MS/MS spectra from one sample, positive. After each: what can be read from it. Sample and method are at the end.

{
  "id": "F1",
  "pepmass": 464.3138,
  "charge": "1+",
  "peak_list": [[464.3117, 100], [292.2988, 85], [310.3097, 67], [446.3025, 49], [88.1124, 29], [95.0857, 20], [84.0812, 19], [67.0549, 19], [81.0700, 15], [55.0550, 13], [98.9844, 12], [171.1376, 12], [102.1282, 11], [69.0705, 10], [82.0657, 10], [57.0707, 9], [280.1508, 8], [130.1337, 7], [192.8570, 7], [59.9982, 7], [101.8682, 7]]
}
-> Ion formula C23H47NO6P+; adduct and structure open. Likely class: Glycerophospholipids. (p = 1.00). Retention 1.6 min. Collision energy 40.
Fragment ions: 55.0550 C4H7+; 57.0707 C4H9+; 67.0549 C5H7+; 69.0705 C5H9+; 81.0700 C6H9+; 82.0657 C5H8N+; 84.0812 C5H10N+; 88.1124 C5H14N+; 95.0857 C7H11+; 98.9844 H4O4P+; 102.1282 C6H16N+; 171.1376 C10H19O2+; 310.3097 C20H40NO+ (loss of C3H7O5P); 446.3025 C23H45NO5P+ (loss of H2O); 464.3117 C23H47NO6P+ (precursor)

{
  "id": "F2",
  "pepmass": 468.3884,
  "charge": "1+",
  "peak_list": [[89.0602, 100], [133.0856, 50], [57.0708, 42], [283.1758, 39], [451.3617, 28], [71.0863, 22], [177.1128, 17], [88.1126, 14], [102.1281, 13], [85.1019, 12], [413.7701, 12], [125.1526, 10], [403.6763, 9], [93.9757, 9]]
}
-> Tentatively Hexaethylene glycol monododecyl ether, CCCCCCCCCCCCOCCOCCOCCOCCOCCOCCO or a related isomer (C24H50O7, [M+NH4]+). Likely class: Organooxygen compounds. (p = 0.54). Retention 1.4 min. Collision energy 40.
Candidates for C24H50O7 [M+NH4]+, with the chance of each: Hexaethylene glycol monododecyl ether, CCCCCCCCCCCCOCCOCCOCCOCCOCCOCCO: 0.54; not listed: 0.46
Fragment ions: 57.0708 C4H9+; 71.0863 C5H11+; 85.1019 C6H13+; 283.1758 C12H27O7+ (loss of C12H27N); 451.3617 C24H51O7+ (loss of NH3)

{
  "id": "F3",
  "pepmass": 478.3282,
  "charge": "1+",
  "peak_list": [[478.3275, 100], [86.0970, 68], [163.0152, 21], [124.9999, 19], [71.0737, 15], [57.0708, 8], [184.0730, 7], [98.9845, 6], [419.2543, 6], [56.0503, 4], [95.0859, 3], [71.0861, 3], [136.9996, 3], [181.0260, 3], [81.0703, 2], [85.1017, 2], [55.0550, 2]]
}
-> Probably LPC 16:0, C24H50NO7P, as [M+H-H2O]+. (p = 0.80). Retention 1.3 min. Collision energy 40.
Fragment ions: 56.0503 C3H6N+; 57.0708 C4H9+; 71.0861 C5H11+; 86.0970 C5H12N+; 95.0859 C7H11+; 98.9845 H4O4P+; 124.9999 C2H6O4P+; 163.0152 C5H8O4P+; 419.2543 C21H40O6P+ (loss of C3H9N); 478.3275 C24H49NO6P+ (precursor)

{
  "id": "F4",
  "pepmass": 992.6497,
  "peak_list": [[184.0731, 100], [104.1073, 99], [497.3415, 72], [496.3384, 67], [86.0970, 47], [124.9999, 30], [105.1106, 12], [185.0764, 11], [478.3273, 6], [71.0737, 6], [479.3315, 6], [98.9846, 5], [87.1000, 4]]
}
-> Small ions: 104.1073 C5H14NO+, 86.0970 C5H12N+. Commonly read as 104.1073 (choline), though other structures fit. The spectrum may be mixed. Retention 1.3 min. Collision energy 40.

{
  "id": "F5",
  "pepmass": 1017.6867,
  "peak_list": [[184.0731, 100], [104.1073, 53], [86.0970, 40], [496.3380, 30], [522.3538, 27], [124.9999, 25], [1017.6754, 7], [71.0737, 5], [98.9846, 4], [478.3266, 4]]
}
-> Small ions: 104.1073 C5H14NO+, 86.0970 C5H12N+. Commonly read as 104.1073 (choline), though other structures fit. Retention 1.3 min. Collision energy 40.

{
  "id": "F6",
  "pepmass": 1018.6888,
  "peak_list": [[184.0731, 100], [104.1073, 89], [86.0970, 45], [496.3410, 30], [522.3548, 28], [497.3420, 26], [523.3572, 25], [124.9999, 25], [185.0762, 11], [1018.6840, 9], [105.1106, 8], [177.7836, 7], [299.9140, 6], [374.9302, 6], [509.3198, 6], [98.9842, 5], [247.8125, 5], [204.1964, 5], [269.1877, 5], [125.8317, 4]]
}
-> Small ions: 104.1073 C5H14NO+, 86.0970 C5H12N+. Commonly read as 104.1073 (choline), though other structures fit. Retention 1.3 min. Collision energy 40.

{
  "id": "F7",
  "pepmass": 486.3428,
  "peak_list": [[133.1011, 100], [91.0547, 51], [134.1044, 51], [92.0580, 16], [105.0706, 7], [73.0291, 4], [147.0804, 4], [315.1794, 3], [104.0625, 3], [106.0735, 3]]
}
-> Ion formula probably C26H48NO7+. This spectrum alone may not be enough to confirm it. (p = 0.58) The spectrum may be mixed. Retention 1.3 min. Collision energy 40.
Candidates for C26H44O7 [M+NH4]+, with the chance of each: CCCCCCCCCc1ccc(OCCOCCOCCOCCOCCC(=O)O)cc1: 0.26; not listed: 0.74
Fragment ions: 73.0291 C3H5O2+; 91.0547 C7H7+; 105.0706 C8H9+; 133.1011 C10H13+

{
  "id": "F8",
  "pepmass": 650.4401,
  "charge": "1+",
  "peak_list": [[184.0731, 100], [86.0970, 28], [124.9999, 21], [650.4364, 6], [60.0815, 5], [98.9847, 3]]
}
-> Probably PC 25:1;O, C33H65NO9P, as [M]+. (p = 0.70). Retention 1.6 min. Collision energy 40.
Fragment ions: 60.0815 C3H10N+; 86.0970 C5H12N+; 124.9999 C2H6O4P+; 650.4364 C33H65NO9P+ (precursor)

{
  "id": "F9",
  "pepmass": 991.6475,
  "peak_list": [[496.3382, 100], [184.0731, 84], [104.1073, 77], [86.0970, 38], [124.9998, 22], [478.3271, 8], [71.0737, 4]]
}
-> Small ions: 104.1073 C5H14NO+, 86.0970 C5H12N+. Commonly read as 104.1073 (choline), though other structures fit. The spectrum may be mixed. Retention 1.3 min. Collision energy 40.

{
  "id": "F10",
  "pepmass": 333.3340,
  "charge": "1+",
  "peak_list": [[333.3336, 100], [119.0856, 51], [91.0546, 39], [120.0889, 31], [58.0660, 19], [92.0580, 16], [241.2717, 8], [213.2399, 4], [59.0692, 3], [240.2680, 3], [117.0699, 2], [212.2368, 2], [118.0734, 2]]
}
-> Likely Benzyl-dimethyl-tetradecylammonium, CCCCCCCCCCCCCC[N+](C)(C)Cc1ccccc1 or a close isomer (C23H42N, [M]+). Likely class: Benzene and substituted derivatives. What was isolated is the M+1 isotope of that ion. (p = 0.81). Retention 1.6 min. Collision energy 40.

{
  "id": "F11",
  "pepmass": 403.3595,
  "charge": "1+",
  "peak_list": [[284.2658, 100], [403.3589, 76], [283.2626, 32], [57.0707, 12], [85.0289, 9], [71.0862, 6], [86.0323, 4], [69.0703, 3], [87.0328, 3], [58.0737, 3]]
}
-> Ion formula probably C23H48NO4+. What was isolated is the M+1 isotope of that ion. Retention 1.3 min. Collision energy 40.

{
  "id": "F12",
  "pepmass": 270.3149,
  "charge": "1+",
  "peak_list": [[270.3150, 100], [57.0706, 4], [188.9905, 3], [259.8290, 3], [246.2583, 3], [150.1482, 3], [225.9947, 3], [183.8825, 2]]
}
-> Ion formula probably C18H40N+. Retention 1.4 min. Collision energy 40.

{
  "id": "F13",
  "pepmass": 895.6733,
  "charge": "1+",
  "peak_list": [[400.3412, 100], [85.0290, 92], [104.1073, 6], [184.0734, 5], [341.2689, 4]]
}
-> Small ions: 104.1073 C5H14NO+, 85.0290 C4H5O2+. Retention 1.3 min. Collision energy 40.

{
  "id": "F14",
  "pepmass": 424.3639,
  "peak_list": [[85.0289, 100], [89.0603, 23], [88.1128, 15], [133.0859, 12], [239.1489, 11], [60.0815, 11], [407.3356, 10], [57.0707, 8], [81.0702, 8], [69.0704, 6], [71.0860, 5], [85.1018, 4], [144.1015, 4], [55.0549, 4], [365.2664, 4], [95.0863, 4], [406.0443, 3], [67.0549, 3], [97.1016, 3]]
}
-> Likely Laureth-5, CCCCCCCCCCCCOCCOCCOCCOCCOCCO or a close isomer (C22H46O6, [M+NH4]+). (p = 0.73) The spectrum may be mixed. Retention 1.4 min. Collision energy 40.
Candidates for C22H46O6 [M+NH4]+, with the chance of each: Laureth-5, CCCCCCCCCCCCOCCOCCOCCOCCOCCO: 0.73; not listed: 0.27
Fragment ions: 55.0549 C4H7+; 57.0707 C4H9+; 69.0704 C5H9+; 71.0860 C5H11+; 81.0702 C6H9+; 85.0289 C4H5O2+; 85.1018 C6H13+; 239.1489 C10H23O6+ (loss of C12H27N); 407.3356 C22H47O6+ (loss of NH3)

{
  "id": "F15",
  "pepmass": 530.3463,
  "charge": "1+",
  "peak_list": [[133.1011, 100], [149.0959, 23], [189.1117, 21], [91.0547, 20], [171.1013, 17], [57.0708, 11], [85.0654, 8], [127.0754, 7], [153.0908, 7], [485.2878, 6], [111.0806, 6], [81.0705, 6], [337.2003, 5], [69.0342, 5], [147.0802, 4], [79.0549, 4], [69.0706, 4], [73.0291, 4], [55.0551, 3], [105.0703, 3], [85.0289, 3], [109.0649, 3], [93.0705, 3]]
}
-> C31H48NO6+; most likely C31H44O6 as [M+NH4]+. No structure assigned. Likely class: Benzene and substituted derivatives. (p = 0.90). Retention 1.2 min. Collision energy 40.
Fragment ions: 57.0708 C4H9+; 69.0342 C4H5O+; 69.0706 C5H9+; 79.0549 C6H7+; 81.0705 C6H9+; 85.0654 C5H9O+; 91.0547 C7H7+; 111.0806 C7H11O+; 127.0754 C7H11O2+; 133.1011 C10H13+; 147.0802 C10H11O+; 149.0959 C10H13O+; 153.0908 C9H13O2+; 171.1013 C9H15O3+; 189.1117 C9H17O4+; 337.2003 C19H29O5+ (loss of C12H19NO)

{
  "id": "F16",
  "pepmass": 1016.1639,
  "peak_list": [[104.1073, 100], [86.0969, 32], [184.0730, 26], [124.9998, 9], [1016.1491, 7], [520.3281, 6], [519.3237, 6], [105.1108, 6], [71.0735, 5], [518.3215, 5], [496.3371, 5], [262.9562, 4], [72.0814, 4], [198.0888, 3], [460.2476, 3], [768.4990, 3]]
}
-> Small ions: 104.1073 C5H14NO+, 86.0969 C5H12N+. Commonly read as 104.1073 (choline), though other structures fit. Retention 1.3 min. Collision energy 40.

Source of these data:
Sample origin: Mus musculus
MS platform: Thermo Q Exactive Plus Orbitrap
Study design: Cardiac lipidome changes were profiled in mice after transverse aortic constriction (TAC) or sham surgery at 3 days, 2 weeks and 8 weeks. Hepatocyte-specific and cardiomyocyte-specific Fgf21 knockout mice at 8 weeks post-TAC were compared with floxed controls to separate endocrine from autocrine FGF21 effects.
Sample metadata: material: heart; treatment: transverse aortic constriction; time: 2 weeks post-surgery; method: positive ion mode, reversed phase C18; genotype: Fgf21 floxed control (wild type)
Data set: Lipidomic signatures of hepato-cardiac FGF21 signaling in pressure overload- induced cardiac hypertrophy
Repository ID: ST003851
